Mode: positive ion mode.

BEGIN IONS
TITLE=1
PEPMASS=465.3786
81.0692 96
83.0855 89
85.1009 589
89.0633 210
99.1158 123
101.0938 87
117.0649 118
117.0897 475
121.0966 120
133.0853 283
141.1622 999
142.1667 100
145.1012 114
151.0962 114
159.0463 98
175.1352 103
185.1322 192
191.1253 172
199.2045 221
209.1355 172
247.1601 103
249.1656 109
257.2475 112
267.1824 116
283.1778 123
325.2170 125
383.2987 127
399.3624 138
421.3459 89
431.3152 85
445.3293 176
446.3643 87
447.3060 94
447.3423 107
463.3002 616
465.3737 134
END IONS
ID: Ion formula probably C25H53O7+. This scan alone may not settle the call. RT 6.7 min.

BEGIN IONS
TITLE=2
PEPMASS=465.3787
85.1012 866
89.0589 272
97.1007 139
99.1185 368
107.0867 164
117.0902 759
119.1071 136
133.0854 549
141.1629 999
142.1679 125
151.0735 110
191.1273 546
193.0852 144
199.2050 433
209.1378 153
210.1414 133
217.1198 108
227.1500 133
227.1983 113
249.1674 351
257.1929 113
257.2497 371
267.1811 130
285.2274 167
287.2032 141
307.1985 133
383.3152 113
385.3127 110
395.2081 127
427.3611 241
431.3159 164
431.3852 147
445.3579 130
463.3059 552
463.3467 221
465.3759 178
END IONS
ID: Likely formula C25H52O7 ([M+H]+, ion C25H53O7+). RT 6.7 min.

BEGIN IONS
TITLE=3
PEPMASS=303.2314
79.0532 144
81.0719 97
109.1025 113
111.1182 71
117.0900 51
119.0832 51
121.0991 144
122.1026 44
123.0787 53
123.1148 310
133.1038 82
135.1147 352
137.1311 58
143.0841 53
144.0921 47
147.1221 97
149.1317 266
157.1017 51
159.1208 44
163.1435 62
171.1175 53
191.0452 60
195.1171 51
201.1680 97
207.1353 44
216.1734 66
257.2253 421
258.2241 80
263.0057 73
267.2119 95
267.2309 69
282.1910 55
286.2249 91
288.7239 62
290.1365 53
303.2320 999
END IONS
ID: Composition C20H31O2+; not identified further. RT 6.8 min.

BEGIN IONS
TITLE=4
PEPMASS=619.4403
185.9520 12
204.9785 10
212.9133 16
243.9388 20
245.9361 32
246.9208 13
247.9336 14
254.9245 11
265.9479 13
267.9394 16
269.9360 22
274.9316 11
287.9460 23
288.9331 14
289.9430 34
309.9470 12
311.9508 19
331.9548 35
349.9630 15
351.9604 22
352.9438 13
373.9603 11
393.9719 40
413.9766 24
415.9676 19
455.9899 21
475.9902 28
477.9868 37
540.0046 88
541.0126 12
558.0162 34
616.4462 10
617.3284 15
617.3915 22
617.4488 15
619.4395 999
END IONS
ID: Composition C31H64NaO10+; not identified further. Another ion of the same compound would help confirm this. RT 6.6 min.

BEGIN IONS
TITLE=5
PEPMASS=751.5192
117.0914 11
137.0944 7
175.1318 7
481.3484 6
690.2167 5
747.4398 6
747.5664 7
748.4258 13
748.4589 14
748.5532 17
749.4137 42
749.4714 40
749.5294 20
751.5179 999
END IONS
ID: Ion formula probably C37H76NaO13+. Another ion of the same compound would help confirm this. RT 6.6 min.

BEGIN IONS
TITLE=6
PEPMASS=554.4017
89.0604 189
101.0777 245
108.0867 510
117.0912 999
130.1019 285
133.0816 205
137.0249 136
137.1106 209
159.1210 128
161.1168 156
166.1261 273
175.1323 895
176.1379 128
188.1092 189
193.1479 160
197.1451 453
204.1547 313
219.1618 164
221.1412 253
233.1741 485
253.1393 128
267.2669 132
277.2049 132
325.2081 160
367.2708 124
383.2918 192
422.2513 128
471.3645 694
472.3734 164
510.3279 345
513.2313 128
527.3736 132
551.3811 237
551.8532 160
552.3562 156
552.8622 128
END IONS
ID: By mass alone: 161.1168 C8H17O3+, 117.0912 C6H13O2+. No confident formula. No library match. RT 6.8 min.

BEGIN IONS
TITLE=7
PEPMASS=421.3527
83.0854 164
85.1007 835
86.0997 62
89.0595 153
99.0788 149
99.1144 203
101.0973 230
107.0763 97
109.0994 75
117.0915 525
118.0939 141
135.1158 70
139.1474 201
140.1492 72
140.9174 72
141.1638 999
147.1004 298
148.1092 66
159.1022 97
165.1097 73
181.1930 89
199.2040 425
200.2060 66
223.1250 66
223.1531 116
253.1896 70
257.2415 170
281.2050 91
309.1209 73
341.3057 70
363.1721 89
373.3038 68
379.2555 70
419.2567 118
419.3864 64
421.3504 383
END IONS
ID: Likely formula C23H48O6 ([M+H]+, ion C23H49O6+). This scan alone may not settle the call. RT 6.7 min.
Fragment ions: 421.3504 = C23H49O6+ (precursor); 341.3057 = C21H41O3+ (loss of C2H8O3); 223.1531 = C10H23O5+; 159.1022 = C8H15O3+; 147.1004 = C7H15O3+; 141.1638 = C10H21+; 139.1474 = C10H19+; 135.1158 = C10H15+; 117.0915 = C6H13O2+; 85.1007 = C6H13+; 83.0854 = C6H11+

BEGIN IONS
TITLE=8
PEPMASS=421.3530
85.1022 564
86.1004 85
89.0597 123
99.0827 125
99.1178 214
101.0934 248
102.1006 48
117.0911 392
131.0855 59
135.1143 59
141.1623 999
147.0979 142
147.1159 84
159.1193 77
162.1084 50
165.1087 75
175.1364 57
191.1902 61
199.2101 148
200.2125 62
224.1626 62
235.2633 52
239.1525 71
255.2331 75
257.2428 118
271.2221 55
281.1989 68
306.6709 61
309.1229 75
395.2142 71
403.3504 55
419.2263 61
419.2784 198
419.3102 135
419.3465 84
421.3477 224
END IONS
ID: Ion formula probably C23H49O6+. This scan alone may not settle the call. RT 6.8 min.

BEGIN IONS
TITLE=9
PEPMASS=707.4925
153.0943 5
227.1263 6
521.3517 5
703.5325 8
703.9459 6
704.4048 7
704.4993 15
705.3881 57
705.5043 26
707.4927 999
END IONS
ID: Ion formula probably C35H72NaO12+. Another ion of the same compound would help confirm this. RT 6.7 min.

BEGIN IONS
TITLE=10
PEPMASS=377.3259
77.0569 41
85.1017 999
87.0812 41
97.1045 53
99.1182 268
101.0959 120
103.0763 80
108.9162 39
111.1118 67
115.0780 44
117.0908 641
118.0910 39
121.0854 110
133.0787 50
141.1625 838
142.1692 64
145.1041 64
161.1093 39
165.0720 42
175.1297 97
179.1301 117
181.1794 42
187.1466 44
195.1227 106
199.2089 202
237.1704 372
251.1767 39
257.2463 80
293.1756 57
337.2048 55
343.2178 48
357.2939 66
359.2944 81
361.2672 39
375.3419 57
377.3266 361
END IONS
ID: Likely formula C21H44O5 ([M+H]+, ion C21H45O5+). This scan alone may not settle the call. RT 6.8 min.
Structure candidates for C21H44O5 [M+H]+, most likely first: 2-[2-[2-(2-tridecoxyethoxy)ethoxy]ethoxy]ethanol, CCCCCCCCCCCCCOCCOCCOCCOCCO (0.10); other (0.90)
Fragment ions: 377.3266 = C21H45O5+ (precursor); 257.2463 = C16H33O2+; 195.1227 = C8H19O5+; 141.1625 = C10H21+; 121.0854 = C5H13O3+; 117.0908 = C6H13O2+; 101.0959 = C6H13O+; 87.0812 = C5H11O+; 85.1017 = C6H13+

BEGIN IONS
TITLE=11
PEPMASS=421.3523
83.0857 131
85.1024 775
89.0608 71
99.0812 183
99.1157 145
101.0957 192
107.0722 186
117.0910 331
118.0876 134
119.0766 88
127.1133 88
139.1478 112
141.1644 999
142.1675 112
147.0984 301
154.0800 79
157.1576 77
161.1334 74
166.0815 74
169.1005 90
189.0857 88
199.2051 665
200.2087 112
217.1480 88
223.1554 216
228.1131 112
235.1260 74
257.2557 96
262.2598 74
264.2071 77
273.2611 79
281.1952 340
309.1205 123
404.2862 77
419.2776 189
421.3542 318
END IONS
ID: Likely formula C23H48O6 ([M+H]+, ion C23H49O6+). This scan alone may not settle the call. RT 6.7 min.
Fragment ions: 421.3542 = C23H49O6+ (precursor); 281.1952 = C13H29O6+; 199.2051 = C13H27O+; 157.1576 = C10H21O+; 141.1644 = C10H21+; 139.1478 = C10H19+; 117.0910 = C6H13O2+; 101.0957 = C6H13O+; 99.1157 = C7H15+; 99.0812 = C6H11O+; 83.0857 = C6H11+

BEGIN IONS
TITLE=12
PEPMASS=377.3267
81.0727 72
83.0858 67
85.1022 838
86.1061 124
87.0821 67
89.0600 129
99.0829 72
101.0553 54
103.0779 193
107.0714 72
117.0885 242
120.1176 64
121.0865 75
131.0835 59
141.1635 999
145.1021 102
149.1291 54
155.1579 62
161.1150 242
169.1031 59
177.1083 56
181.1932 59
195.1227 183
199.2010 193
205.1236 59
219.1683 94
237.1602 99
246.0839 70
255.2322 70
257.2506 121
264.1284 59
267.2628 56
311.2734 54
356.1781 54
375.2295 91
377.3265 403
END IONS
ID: Composition C21H45O5+; not identified further. This scan alone may not settle the call. RT 6.8 min.

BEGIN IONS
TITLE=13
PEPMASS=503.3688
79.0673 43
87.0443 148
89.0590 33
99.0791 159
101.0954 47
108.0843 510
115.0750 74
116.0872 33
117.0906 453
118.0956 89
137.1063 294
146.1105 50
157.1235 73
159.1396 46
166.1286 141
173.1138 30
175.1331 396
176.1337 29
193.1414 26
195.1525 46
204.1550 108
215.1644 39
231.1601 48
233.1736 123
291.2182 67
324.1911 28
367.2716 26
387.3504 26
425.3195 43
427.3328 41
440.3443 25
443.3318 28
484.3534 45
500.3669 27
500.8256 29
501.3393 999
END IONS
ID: By mass alone: 117.0906 C6H13O2+, 115.0750 C6H11O2+, 87.0443 C4H7O2+. No confident formula. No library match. RT 6.7 min.

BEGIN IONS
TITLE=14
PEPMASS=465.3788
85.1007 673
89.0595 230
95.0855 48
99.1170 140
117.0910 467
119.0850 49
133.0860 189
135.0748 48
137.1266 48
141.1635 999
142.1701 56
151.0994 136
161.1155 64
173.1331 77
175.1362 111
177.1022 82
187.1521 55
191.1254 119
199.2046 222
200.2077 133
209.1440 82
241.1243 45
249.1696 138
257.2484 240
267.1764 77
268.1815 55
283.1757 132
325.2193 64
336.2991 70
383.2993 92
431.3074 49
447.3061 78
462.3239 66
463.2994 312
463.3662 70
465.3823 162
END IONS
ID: Likely formula C25H52O7 ([M+H]+, ion C25H53O7+). Likely class: Organooxygen compounds. RT 6.7 min.
Structure candidates for C25H52O7 [M+H]+, most likely first: CCCCCCCCCCOCC(C)OCC(C)OCC(C)OCCOCCOCCO (in silico) (0.14); other (0.86)
Fragment ions: 465.3823 = C25H53O7+ (precursor); 283.1757 = C12H27O7+; 249.1696 = C12H25O5+; 199.2046 = C13H27O+; 173.1331 = C13H17+; 141.1635 = C10H21+; 119.0850 = C9H11+; 117.0910 = C6H13O2+; 99.1170 = C7H15+; 95.0855 = C7H11+; 85.1007 = C6H13+

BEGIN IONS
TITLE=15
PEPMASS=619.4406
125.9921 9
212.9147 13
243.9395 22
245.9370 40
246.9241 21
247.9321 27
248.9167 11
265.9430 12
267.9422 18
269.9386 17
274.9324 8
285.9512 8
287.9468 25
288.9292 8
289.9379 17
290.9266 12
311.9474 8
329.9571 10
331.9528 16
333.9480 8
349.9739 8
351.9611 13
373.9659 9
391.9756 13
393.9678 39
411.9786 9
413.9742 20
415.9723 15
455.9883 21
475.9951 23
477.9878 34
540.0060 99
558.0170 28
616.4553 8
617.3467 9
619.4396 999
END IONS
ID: Ion formula probably C31H64NaO10+. Another ion of the same compound would help confirm this. RT 6.7 min.

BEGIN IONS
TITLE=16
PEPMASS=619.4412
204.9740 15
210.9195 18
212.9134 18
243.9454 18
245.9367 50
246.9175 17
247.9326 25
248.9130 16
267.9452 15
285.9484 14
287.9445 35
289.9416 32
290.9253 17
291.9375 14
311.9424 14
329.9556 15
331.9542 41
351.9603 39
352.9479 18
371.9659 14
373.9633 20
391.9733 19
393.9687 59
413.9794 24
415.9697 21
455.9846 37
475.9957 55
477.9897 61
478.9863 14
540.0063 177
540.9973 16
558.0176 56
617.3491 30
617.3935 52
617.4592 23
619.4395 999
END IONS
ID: Ion formula probably C31H64NaO10+. Another ion of the same compound would help confirm this. RT 6.6 min.
